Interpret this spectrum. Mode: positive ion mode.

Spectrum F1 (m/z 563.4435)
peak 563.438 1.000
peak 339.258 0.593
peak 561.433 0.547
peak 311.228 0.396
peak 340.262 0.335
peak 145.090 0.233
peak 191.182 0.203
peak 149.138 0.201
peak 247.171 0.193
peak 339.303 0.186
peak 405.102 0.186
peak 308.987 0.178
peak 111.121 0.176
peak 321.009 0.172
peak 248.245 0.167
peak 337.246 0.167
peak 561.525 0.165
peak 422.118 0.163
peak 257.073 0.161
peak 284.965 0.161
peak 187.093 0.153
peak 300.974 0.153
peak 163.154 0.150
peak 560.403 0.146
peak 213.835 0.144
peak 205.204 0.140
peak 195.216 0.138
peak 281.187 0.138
By mass alone: 163.154 C6H19N4O+, 149.138 C5H17N4O+. Formula: undetermined. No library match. tR 12.7 min.

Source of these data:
Species: Homo sapiens
Instrument: maXis
Study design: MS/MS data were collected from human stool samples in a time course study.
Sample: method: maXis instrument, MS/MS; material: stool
Title: Human Stool Study from Human Stool
